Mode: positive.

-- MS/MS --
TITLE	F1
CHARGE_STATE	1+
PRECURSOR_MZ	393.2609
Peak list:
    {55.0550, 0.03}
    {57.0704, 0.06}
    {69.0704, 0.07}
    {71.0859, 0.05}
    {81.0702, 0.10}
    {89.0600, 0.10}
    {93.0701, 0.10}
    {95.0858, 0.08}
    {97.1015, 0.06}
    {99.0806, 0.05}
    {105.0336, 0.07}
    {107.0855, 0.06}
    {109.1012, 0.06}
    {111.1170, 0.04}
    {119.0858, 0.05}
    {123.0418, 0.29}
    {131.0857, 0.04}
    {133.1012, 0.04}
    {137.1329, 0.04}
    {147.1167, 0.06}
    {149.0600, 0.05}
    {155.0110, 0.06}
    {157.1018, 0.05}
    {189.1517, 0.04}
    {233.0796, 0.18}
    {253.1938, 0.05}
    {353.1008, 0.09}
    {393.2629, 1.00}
Small ions: 95.0858 C7H11+, 93.0701 C7H9+, 89.0600 C4H9O2+, 81.0702 C6H9+, 69.0704 C5H9+. Often a marker: 89.0600 (polyethylene glycol unit); isomers are possible. Eluted at 5.0 min.

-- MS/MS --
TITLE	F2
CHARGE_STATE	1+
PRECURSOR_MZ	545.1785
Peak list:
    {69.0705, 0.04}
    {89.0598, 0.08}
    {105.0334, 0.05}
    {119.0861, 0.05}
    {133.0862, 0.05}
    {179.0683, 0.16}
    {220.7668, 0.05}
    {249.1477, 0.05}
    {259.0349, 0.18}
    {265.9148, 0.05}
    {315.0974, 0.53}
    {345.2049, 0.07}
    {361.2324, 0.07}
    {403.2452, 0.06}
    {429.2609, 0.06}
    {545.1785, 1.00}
Small ions: 133.0862 C6H13O3+, 119.0861 C9H11+, 89.0598 C4H9O2+. Often a marker: 89.0598 (polyethylene glycol unit); isomers are possible. Eluted at 5.0 min.

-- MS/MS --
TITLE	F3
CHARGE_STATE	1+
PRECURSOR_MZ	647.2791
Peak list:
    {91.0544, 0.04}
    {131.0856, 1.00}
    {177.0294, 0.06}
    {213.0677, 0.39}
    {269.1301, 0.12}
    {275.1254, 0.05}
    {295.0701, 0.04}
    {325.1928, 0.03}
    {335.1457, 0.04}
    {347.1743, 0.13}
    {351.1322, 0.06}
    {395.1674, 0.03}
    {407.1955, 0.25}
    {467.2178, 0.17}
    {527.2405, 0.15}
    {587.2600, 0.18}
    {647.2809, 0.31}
Neutral losses: C2H4O2 to 587.2600, C6H12O6 to 467.2178. Small ions: 131.0856 C10H11+. Eluted at 4.9 min.

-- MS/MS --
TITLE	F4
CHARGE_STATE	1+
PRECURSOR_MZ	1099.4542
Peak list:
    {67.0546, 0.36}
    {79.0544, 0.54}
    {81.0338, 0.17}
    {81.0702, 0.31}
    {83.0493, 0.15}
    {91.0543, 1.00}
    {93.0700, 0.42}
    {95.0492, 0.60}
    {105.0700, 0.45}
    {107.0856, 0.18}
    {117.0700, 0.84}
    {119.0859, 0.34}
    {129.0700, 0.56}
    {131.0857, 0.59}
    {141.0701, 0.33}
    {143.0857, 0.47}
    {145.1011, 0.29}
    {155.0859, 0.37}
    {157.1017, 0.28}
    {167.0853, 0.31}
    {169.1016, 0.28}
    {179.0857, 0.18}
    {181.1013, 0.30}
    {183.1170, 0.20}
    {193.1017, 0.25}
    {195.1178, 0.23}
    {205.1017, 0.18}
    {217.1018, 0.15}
Small ions: 131.0857 C10H11+, 129.0700 C10H9+, 117.0700 C9H9+, 95.0492 C6H7O+, 91.0543 C7H7+. Often a marker: 91.0543 (benzyl or tropylium); isomers are possible. Eluted at 4.9 min.

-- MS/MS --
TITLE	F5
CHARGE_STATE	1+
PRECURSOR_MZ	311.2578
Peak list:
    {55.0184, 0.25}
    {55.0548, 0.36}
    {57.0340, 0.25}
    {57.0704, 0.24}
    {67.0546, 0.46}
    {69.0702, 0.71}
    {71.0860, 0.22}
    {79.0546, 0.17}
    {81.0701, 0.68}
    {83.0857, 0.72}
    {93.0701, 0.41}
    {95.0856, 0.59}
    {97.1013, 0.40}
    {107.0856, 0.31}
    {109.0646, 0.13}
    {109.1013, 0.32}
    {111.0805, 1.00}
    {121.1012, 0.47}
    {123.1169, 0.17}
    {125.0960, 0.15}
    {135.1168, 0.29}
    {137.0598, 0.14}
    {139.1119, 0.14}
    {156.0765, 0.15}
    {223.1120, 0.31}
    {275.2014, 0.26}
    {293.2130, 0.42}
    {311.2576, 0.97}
Tentative composition C19H35O3+. This scan alone may not settle the call. (p = 0.82). Eluted at 4.9 min.

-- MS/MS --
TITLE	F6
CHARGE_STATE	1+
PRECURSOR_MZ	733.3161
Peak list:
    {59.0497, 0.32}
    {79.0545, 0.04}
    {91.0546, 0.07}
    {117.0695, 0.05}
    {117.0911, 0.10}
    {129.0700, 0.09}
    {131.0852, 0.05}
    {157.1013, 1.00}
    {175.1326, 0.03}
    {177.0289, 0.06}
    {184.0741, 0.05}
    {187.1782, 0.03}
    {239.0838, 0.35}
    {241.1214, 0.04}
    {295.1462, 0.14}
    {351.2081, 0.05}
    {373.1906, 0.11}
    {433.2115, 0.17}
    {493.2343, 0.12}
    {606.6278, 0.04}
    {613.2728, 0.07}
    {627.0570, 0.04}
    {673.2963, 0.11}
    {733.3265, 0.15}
Neutral losses: C2H4O2 to 673.2963. Small ions: 157.1013 C12H13+, 129.0700 C10H9+, 117.0911 C6H13O2+, 91.0546 C7H7+, 59.0497 C3H7O+. Eluted at 5.0 min.

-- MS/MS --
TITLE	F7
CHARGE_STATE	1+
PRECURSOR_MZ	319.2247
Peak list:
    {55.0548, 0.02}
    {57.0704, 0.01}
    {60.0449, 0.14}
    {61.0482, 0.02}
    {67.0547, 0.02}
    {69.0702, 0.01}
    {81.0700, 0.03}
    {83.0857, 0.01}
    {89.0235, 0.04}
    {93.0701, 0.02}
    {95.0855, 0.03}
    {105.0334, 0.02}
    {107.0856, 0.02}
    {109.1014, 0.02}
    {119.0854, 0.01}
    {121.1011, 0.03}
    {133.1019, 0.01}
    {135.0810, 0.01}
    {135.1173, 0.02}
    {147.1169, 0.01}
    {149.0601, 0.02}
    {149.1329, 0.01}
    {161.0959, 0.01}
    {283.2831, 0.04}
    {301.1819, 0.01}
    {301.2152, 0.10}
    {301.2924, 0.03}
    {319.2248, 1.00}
Composition C18H32NaO3+; not identified further. Another ion of the same compound would help confirm this. Eluted at 5.0 min.

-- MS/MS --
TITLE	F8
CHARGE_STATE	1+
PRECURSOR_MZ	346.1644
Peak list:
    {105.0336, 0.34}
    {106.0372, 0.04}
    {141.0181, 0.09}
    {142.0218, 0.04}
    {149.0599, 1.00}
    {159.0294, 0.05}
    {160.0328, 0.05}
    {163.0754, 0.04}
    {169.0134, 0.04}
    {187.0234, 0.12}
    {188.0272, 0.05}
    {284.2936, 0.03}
Ion C19H24NO5+, likely [M+NH4]+ of C19H20O5; structure open. (p = 0.70). Eluted at 4.9 min.
Ranked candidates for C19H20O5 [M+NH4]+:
  3-(2-benzoyloxyethoxy)propyl benzoate, O=C(OCCCOCCOC(=O)c1ccccc1)c1ccccc1: 37%
  2-(2-benzoyloxypropoxy)ethyl benzoate, CC(COCCOC(=O)c1ccccc1)OC(=O)c1ccccc1: 20%
  2-(1-benzoyloxypropan-2-yloxy)ethyl benzoate, CC(COC(=O)c1ccccc1)OCCOC(=O)c1ccccc1: 5%
  not listed: 38%

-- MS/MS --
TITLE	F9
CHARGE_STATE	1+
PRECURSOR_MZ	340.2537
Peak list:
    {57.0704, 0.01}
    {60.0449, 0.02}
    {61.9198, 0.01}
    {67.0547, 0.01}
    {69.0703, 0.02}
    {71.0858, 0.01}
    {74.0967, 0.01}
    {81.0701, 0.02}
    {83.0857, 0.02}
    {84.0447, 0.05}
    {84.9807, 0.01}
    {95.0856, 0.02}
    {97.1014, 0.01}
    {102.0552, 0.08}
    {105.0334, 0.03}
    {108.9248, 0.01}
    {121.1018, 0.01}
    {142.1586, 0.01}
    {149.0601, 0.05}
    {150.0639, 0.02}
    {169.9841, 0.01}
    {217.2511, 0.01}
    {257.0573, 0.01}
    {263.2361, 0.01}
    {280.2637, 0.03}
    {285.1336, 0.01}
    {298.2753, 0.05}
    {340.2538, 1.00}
Small ions: 102.0552 C4H8NO2+, 95.0856 C7H11+, 84.0447 C4H6NO+, 81.0701 C6H9+, 60.0449 C2H6NO+. Often a marker: 84.0447 (glutamate or glutamine fragment); isomers are possible. Eluted at 4.9 min.

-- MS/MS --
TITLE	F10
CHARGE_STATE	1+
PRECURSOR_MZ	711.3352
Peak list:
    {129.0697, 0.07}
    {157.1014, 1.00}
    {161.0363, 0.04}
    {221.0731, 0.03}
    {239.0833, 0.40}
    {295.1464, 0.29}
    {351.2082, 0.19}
Small ions: 157.1014 C12H13+, 129.0697 C10H9+. Eluted at 5.0 min.

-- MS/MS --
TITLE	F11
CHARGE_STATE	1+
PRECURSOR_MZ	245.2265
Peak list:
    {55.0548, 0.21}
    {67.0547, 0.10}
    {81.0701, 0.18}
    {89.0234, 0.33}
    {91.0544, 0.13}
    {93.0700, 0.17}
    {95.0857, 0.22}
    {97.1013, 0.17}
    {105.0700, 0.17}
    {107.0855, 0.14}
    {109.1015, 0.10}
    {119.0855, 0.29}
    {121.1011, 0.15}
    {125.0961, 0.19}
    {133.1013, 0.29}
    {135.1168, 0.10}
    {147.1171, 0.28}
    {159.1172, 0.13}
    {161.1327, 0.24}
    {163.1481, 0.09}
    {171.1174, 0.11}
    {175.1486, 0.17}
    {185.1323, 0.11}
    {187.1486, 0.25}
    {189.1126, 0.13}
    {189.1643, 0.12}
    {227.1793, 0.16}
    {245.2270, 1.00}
Composition C18H29+; not identified further. (p = 1.00). Eluted at 5.0 min.
Ranked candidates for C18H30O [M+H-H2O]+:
  octadeca-7,9,12,15-tetraen-6-ol, CCC=CCC=CCC=CC=CC(O)CCCCC: 28%
  octadeca-3,6,10,12-tetraen-9-ol, CCC=CCC=CCC(O)C=CC=CCCCCC: 6%
  octadeca-4,6,9,12-tetraen-3-ol, CCCCCC=CCC=CCC=CC=CC(O)CC: 4%
  not listed: 62%

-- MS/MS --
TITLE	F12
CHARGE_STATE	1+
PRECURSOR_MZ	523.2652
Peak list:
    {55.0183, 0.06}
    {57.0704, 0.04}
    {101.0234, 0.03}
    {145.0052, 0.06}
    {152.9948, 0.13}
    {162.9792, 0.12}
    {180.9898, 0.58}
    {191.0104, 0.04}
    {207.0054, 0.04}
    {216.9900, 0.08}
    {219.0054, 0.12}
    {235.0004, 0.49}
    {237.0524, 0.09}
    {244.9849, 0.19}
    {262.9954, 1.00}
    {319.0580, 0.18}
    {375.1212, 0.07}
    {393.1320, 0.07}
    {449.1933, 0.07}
Tentative composition C24H44O10P+. (p = 0.57). Eluted at 4.9 min.
Ranked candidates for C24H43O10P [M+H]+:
  CCCCOC(=O)CC(C(=O)OCCCC)P(=O)(O)C(CC(=O)OCCCC)C(=O)OCCCC (in silico): 22%
  not listed: 78%

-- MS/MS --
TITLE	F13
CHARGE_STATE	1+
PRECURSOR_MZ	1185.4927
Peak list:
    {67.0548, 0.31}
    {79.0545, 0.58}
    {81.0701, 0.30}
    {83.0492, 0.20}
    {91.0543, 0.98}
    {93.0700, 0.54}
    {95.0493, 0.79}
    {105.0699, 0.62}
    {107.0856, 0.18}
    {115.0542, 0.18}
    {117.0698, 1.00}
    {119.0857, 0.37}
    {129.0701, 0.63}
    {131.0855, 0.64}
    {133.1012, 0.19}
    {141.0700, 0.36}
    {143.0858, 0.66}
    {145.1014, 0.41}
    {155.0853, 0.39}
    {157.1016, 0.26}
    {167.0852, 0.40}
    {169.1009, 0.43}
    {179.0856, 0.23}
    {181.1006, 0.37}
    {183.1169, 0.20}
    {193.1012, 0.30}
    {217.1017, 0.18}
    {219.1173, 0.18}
Small ions: 143.0858 C11H11+, 131.0855 C10H11+, 117.0698 C9H9+, 95.0493 C6H7O+, 91.0543 C7H7+. Often a marker: 91.0543 (benzyl or tropylium); isomers are possible. Eluted at 5.0 min.

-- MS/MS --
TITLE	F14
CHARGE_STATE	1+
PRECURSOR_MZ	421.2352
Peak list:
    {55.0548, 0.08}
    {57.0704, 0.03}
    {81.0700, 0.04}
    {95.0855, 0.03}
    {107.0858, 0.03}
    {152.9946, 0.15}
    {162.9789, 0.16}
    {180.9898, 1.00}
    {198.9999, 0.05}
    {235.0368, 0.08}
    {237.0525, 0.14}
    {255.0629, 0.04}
Tentative composition C20H38O7P+. Another ion of the same compound would help confirm this. (p = 0.57). Eluted at 5.0 min.

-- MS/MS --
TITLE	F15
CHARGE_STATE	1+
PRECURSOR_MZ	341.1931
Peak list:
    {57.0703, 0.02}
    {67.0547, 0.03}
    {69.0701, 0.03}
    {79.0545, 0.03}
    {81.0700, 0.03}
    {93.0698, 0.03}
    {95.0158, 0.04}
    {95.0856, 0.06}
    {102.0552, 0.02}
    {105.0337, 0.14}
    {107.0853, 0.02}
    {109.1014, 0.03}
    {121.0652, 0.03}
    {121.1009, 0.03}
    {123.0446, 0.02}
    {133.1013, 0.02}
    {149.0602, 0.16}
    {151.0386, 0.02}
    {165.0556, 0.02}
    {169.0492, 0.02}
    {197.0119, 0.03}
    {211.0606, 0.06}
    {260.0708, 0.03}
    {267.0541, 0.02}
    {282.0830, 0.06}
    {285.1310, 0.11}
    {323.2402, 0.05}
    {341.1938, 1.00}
Neutral losses: C4H8 to 285.1310. Small ions: 121.0652 C8H9O+, 95.0856 C7H11+, 81.0700 C6H9+, 79.0545 C6H7+, 67.0547 C5H7+. Eluted at 5.0 min.

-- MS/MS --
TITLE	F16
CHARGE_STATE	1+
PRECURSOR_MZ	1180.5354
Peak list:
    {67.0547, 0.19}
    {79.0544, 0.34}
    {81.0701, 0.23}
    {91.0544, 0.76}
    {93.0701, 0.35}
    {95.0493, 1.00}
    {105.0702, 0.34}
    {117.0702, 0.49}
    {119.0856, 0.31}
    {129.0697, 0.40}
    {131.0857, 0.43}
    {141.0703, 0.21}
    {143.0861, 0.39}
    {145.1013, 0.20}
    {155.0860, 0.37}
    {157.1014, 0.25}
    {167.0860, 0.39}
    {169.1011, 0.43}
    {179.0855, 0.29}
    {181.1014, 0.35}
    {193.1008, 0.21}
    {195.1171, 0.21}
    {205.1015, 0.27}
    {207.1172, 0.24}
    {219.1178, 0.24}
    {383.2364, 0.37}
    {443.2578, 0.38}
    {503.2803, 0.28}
Small ions: 169.1011 C13H13+, 131.0857 C10H11+, 117.0702 C9H9+, 95.0493 C6H7O+, 91.0544 C7H7+. Often a marker: 91.0544 (benzyl or tropylium); isomers are possible. Eluted at 5.0 min.

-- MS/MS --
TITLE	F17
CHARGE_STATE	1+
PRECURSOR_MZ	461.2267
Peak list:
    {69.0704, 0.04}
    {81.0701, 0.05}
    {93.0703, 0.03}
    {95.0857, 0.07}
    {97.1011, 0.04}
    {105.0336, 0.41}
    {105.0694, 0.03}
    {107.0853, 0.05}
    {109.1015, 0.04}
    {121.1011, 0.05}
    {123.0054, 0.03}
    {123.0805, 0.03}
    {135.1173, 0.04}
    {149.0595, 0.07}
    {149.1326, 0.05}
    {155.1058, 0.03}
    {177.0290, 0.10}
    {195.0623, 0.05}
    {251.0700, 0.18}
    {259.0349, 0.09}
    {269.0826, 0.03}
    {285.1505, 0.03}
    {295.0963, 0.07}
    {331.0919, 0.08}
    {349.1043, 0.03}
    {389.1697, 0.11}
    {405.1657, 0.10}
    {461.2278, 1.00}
Small ions: 149.1326 C11H17+, 121.1011 C9H13+, 107.0853 C8H11+, 95.0857 C7H11+, 81.0701 C6H9+. Eluted at 5.0 min.

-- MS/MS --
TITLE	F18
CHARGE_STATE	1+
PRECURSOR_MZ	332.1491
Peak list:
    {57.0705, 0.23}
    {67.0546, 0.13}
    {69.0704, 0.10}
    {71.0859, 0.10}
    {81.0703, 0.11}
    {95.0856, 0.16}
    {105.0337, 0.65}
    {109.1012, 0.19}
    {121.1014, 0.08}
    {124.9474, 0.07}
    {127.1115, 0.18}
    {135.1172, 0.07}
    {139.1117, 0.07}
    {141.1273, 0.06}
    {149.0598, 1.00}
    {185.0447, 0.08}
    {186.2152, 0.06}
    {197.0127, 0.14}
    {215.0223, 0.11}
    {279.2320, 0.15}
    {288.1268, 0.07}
Likely Diethylene glycol dibenzoate, O=C(OCCOCCOC(=O)c1ccccc1)c1ccccc1 (C18H18O5, [M+NH4]+). (p = 0.82). Eluted at 5.0 min.
Ranked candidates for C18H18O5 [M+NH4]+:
  Diethylene glycol dibenzoate, O=C(OCCOCCOC(=O)c1ccccc1)c1ccccc1: 82%
  1-(1-benzoyloxyethoxy)ethyl benzoate, CC(OC(=O)c1ccccc1)OC(C)OC(=O)c1ccccc1: 4%
  not listed: 14%

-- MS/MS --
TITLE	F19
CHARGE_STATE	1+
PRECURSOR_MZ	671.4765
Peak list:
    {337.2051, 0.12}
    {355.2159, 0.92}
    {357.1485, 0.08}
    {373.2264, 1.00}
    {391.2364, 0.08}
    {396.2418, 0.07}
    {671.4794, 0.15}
Tentative formulas, best first: C36H68N2O7P+, score 0.18. Eluted at 5.0 min.

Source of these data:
Source: Homo sapiens
MS platform: Q Exactive
Study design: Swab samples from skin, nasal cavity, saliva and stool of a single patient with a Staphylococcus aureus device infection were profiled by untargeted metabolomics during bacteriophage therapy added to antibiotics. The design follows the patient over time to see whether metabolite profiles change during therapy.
Material: saliva swab
Extract: methanol-water (4:1)
Treatment: bacteriophage therapy with antibiotics
Clinical group: Staphylococcus aureus device infection
Method: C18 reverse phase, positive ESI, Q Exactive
Time: day 8
Project: Bacteriophage
Keywords: Bacteriophage, Bacteria, Infection, Swabs, Human, metabolomics
